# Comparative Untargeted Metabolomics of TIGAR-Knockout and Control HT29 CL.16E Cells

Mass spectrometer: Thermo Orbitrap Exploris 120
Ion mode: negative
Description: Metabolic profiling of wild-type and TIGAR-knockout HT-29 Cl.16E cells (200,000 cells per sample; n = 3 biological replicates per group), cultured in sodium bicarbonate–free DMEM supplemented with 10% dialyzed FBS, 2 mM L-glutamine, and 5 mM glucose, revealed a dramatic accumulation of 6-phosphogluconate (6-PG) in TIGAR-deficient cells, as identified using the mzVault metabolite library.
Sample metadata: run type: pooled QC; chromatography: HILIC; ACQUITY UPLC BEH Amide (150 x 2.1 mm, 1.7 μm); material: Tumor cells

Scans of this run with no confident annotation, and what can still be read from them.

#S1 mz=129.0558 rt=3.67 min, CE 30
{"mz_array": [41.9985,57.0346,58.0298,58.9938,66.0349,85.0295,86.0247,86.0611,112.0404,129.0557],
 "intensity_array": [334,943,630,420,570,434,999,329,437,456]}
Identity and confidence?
Composition C6H9O3-; not identified further. The spectrum may be mixed.

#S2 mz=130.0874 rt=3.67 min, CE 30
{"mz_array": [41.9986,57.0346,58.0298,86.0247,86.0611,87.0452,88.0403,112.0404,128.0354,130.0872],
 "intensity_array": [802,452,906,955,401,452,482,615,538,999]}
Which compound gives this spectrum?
Losses from the precursor: C3H6 to 88.0403. Low-mass fragments fit 88.0403 C3H6NO2-, 87.0452 C4H7O2-, 86.0611 C4H8NO-, 86.0247 C3H4NO2-, 58.0298 C2H4NO-, 57.0346 C3H5O-. The spectrum may be mixed.

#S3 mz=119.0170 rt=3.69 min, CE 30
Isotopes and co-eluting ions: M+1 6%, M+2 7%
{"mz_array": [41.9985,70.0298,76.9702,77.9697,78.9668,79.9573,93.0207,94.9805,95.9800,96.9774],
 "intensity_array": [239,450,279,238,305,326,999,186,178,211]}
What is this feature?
Tentative composition C4H7O2S-. This spectrum alone may not be enough to confirm it. Some main peaks are unassigned, so the spectrum may be mixed.

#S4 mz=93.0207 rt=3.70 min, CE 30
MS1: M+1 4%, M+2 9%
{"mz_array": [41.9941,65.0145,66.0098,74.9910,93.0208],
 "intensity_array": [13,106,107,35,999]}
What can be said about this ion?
C3HN4-; most likely C3H2N4 as [M-H]-. No structure assigned.

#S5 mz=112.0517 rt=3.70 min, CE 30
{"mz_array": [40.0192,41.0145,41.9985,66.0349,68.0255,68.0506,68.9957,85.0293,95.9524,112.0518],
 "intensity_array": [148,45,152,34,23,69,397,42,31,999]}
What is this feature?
C4H6N3O-; most likely C4H7N3O as [M-H]-. No structure assigned. The spectrum may be mixed.

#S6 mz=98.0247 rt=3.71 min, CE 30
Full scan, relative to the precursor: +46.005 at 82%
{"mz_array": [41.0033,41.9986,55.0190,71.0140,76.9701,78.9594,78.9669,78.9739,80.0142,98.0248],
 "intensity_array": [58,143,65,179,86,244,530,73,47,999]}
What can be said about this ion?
Tentative composition C4H4NO2-.

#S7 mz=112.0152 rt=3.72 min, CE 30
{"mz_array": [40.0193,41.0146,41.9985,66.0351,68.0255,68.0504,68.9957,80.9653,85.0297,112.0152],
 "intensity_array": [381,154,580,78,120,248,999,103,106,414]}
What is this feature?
C3H2N3O2-; most likely C3H3N3O2 as [M-H]-. No structure assigned. The spectrum may be mixed.

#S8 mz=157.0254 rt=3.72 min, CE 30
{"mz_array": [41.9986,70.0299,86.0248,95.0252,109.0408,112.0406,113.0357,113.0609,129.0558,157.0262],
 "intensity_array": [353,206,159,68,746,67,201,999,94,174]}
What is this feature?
Composition C5H5N2O4-; not identified further. The spectrum may be mixed.

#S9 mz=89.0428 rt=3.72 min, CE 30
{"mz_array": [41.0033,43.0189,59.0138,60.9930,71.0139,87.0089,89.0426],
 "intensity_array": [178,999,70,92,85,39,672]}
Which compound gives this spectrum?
Tentative composition C4H9S-. The spectrum may be mixed.

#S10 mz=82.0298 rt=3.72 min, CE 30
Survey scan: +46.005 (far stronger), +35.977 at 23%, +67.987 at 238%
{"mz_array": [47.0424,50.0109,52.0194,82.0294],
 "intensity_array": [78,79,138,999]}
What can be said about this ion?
C4H4NO-; most likely C4H5NO as [M-H]-. No structure assigned.

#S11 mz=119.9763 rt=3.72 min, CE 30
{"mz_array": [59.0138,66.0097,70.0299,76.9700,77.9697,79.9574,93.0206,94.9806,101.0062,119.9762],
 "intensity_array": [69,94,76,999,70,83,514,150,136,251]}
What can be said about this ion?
C2H2NO3S-; most likely C2H3NO3S as [M-H]-. No structure assigned. The spectrum may be mixed.
Ranked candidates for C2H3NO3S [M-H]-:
  0.18 1,1-dioxothiazetidin-3-one, O=C1CS(=O)(=O)N1
  0.18 N-(oxomethylidene)methanesulfonamide, CS(=O)(=O)N=C=O
  0.64 none of these
Peak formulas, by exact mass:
  m/z 119.9762 precursor
  m/z 76.9700 CHO2S- (HNCO lost)

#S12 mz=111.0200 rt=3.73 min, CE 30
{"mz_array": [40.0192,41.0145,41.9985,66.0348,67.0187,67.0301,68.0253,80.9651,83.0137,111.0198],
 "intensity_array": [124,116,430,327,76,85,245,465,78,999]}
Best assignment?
C4H3N2O2-; most likely C4H4N2O2 as [M-H]-. No structure assigned. The spectrum may be mixed.

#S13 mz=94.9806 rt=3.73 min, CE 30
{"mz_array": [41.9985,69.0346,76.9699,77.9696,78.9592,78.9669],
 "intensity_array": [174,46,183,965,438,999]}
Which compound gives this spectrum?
Likely inorganic or metal-containing ion.

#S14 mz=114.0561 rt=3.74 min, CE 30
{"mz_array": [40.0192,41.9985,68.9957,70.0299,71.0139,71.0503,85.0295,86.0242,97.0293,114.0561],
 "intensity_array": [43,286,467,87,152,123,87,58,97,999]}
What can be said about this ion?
Composition C5H8NO2-; not identified further.
Peak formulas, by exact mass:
  m/z 114.0561 precursor
  m/z 97.0293 C5H5O2- (NH3 lost)
  m/z 86.0242 C3H4NO2- (C2H4 lost)
  m/z 85.0295 C4H5O2- (CH3N lost)
  m/z 71.0503 C4H7O- (HNCO lost)
  m/z 71.0139 C3H3O2- (C2H5N lost)
  m/z 70.0299 C3H4NO- (C2H4O lost)
  m/z 41.9985 CNO- (C4H8O lost)
  m/z 40.0192 C2H2N- (C3H6O2 lost)

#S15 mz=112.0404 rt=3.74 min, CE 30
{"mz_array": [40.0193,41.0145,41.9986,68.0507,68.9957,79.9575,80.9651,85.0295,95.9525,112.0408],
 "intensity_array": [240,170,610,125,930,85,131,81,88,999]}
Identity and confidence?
Composition C5H6NO2-; not identified further. The spectrum may be mixed.
